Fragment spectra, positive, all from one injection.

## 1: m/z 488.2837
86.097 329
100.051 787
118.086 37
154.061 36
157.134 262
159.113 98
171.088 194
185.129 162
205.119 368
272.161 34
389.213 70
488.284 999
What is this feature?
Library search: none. No formula scored well. Fragments with one fitting formula: 171.088 C6H11N4O2+, 159.113 C7H15N2O2+, 157.134 C8H17N2O+, 100.051 C3H6N3O+, 86.097 C5H12N+. Observed at 6.7 min.

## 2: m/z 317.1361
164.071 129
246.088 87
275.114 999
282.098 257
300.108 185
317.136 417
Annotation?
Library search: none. Candidate ion formulas, none certain: C14H25N2O2S2+ (score 0.29, explains 77%); C13H21N2O7+ (score 0.19, explains 74%). Mass differences fit NH3 to 300.108, H2O + NH3 to 282.098. Observed at 6.5 min.

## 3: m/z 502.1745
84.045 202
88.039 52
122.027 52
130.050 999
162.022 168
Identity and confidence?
Likely formula C22H31NO10S ([M+H]+, ion C22H32NO10S+). Likely class: Carboxylic acids and derivatives. (p = 0.82). Observed at 7.2 min.
Peaks: 162.022: C5H8NO3S+ | 130.050: C5H8NO3+ | 122.027: C3H8NO2S+ | 88.039: C3H6NO2+ | 84.045: C4H6NO+
Chance of each structure for C22H31NO10S [M+H]+: CC(=O)NC(CSC1C(C)C(=O)C(O)C2(CO)C1OC1C(OC(C)=O)CC2(C)C12CO2)C(=O)O (in silico) (13%) | CC(=O)NC(CSC1C(C)C(=O)C(OC(C)=O)C2(CO)C1OC1C(O)CC2(C)C12CO2)C(=O)O (in silico) (4%) | none of these (83%)

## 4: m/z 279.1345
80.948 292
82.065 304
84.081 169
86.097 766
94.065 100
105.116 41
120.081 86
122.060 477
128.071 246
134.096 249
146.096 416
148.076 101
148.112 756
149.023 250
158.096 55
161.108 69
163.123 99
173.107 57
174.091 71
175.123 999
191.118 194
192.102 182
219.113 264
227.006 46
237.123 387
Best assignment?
Best ion formula, uncertain: C14H19N2O4+. (p = 0.52). Observed at 6.3 min.
Peaks: 237.123: C12H17N2O3+ (loss of C2H2O) | 219.113: C12H15N2O2+ (loss of C2H4O2) | 192.102: C11H14NO2+ (loss of C3H5NO2) | 191.118: C11H15N2O+ (loss of C3H4O3) | 175.123: C11H15N2+ | 174.091: C11H12NO+ | 173.107: C11H13N2+ | 163.123: C10H15N2+ | 161.108: C10H13N2+ | 158.096: C11H12N+ | 149.023: C8H5O3+ | 148.112: C10H14N+ | 148.076: C9H10NO+ | 146.096: C10H12N+ | 134.096: C9H12N+ | 128.071: C6H10NO2+ | 122.060: C7H8NO+ | 120.081: C8H10N+ | 94.065: C6H8N+ | 86.097: C5H12N+ | 84.081: C5H10N+ | 82.065: C5H8N+

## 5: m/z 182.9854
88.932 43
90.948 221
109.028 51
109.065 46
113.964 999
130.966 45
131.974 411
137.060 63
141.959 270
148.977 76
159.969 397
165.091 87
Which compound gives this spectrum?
Likely inorganic or metal-containing ion. (p = 0.80). Observed at 6.9 min.

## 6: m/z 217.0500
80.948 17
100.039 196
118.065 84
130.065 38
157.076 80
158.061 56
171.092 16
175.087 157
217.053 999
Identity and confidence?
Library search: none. No formula scored well. Fragments with one fitting formula: 100.039 C4H6NO2+. Observed at 7.1 min.

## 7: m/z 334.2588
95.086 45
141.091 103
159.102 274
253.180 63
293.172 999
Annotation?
The ion is C17H36NO5+. Much of the strong signal is not assigned to this ion. Observed at 7.2 min.

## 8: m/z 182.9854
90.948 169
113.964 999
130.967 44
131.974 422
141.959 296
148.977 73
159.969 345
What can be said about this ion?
Likely inorganic or metal-containing ion. (p = 0.80). Observed at 6.5 min.

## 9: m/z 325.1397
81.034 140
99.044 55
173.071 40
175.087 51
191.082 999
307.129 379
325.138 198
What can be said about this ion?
[M+H]+ of C15H20N2O6, probably Quinoxalinedione + 2Methyl +, Cc1cc2[nH]c(=O)c(=O)n(CC(O)C(O)C(O)CO)c2cc1C. Likely class: Diazanaphthalenes. (p = 0.84). Observed at 6.2 min.
Peaks: 325.138: C15H21N2O6+ precursor | 307.129: C15H19N2O5+ (loss of H2O) | 191.082: C10H11N2O2+ from *n1c(=O)c(=O)[nH]c2cc(C)c(C)cc21 | 175.087: C10H11N2O+ | 173.071: C10H9N2O+ | 99.044: C5H7O2+ | 81.034: C5H5O+
Chance of each structure for C15H20N2O6 [M+H]+: Quinoxalinedione + 2Methyl +, Cc1cc2[nH]c(=O)c(=O)n(CC(O)C(O)C(O)CO)c2cc1C (84%) | none of these (16%)

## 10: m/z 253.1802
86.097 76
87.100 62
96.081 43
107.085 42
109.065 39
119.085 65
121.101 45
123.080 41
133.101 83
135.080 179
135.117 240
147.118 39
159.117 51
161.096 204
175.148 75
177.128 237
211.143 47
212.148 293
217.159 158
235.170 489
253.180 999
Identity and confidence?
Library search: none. No formula scored well. Mass differences fit H2O to 235.170, 2 H2O to 217.159. Fragments with one fitting formula: 135.117 C10H15+, 133.101 C10H13+, 121.101 C9H13+, 119.085 C9H11+, 109.065 C7H9O+, 107.085 C8H11+, 86.097 C5H12N+. Observed at 6.1 min.

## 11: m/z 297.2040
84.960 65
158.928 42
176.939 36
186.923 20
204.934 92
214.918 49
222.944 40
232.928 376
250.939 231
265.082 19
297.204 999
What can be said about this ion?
Likely inorganic or metal-containing ion. (p = 0.80). Observed at 6.4 min.

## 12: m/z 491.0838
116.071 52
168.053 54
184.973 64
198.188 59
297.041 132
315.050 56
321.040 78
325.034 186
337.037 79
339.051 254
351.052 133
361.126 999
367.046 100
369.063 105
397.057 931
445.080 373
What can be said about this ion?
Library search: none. No formula scored well. Mass differences fit CH2O2 to 445.080. Fragments with one fitting formula: 116.071 C5H10NO2+. Observed at 7.2 min.

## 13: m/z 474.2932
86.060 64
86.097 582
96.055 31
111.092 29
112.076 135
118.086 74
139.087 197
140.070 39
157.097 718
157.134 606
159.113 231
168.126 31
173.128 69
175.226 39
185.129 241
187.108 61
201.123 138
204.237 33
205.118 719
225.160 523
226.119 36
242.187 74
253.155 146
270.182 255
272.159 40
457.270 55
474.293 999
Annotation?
Likely formula C21H39N5O7 ([M+H]+, ion C21H40N5O7+). (p = 0.82). Observed at 6.7 min.
Peaks: 474.293: C21H40N5O7+ precursor | 270.182: C13H24N3O3+ | 253.155: C13H21N2O3+ | 242.187: C12H24N3O2+ | 226.119: C10H16N3O3+ | 225.160: C12H21N2O2+ | 205.118: C8H17N2O4+ | 201.123: C9H17N2O3+ | 187.108: C8H15N2O3+ | 185.129: C9H17N2O2+ | 173.128: C8H17N2O2+ | 159.113: C7H15N2O2+ | 157.134: C8H17N2O+ | 157.097: C7H13N2O2+ | 140.070: C7H10NO2+ | 139.087: C7H11N2O+ | 118.086: C5H12NO2+ | 112.076: C6H10NO+ | 111.092: C6H11N2+ | 86.097: C5H12N+ | 86.060: C4H8NO+

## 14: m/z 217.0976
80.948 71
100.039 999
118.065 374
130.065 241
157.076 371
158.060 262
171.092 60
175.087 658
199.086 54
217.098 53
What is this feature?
[M+H]+ of C12H12N2O2, probably N-Acetyl-beta-oxotryptamine, CC(=O)NCC(=O)c1c[nH]c2ccccc12. Likely class: Indoles and derivatives. (p = 0.70). Observed at 7.1 min.
Peaks: 217.098: C12H13N2O2+ precursor | 199.086: C12H11N2O+ (loss of H2O) | 175.087: C10H11N2O+ (loss of C2H2O) | 171.092: C11H11N2+ (loss of CH2O2) | 158.060: C10H8NO+ from *CC(=O)c1c[nH]c2ccccc12 | 157.076: C10H9N2+ (loss of C2H4O2) | 130.065: C9H8N+ indolylmethyl (quinolinium) | 118.065: C8H8N+ from *c1c[nH]c2ccccc12 | 100.039: C4H6NO2+ from *C(=O)CNC(C)=O
Chance of each structure for C12H12N2O2 [M+H]+: N-Acetyl-beta-oxotryptamine, CC(=O)NCC(=O)c1c[nH]c2ccccc12 (70%) | N-[(1S)-1-(1H-indol-3-yl)-2-oxoethyl]acetamide, CC(=O)NC(C=O)c1c[nH]c2ccccc12 (4%) | none of these (26%)

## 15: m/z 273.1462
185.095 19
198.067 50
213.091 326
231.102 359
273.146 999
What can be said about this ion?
The ion is C15H22NaO3+. Another ion of the same compound would help confirm this. Observed at 7.3 min.

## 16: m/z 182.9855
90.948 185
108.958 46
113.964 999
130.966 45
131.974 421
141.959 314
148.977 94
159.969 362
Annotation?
Likely inorganic or metal-containing ion. (p = 0.80). Observed at 6.2 min.

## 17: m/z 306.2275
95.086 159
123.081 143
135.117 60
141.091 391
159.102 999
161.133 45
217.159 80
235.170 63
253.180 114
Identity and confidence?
Best ion formula, uncertain: C15H32NO5+. Another ion of the same compound would help confirm this. (p = 0.60). Observed at 7.2 min.
Peaks: 253.180: C15H25O3+ (loss of 2 H2O + NH3) | 235.170: C15H23O2+ (loss of H9NO3) | 217.159: C15H21O+ (loss of H11NO4) | 161.133: C12H17+ | 159.102: C8H15O3+ | 141.091: C8H13O2+ | 135.117: C10H15+ | 123.081: C8H11O+ | 95.086: C7H11+

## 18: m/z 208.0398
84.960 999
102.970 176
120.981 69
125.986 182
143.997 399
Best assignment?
Reads as calcium adduct ion (CaC7H10N3O2+). (p = 0.80). Observed at 6.4 min.

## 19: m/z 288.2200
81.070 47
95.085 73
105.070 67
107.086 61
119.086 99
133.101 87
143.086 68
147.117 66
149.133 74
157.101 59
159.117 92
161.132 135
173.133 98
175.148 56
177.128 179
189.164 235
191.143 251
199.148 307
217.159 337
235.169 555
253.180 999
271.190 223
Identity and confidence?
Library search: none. No formula scored well. Fragments with one fitting formula: 95.085 C7H11+. Observed at 7.3 min.

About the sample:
Species: Fusarium culmorum
MS platform: Q-Exactive
Preparation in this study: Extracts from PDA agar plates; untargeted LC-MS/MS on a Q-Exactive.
Medium: PDA agar
Treatment: monoculture
Study: Fusarium - Serratia Interaction
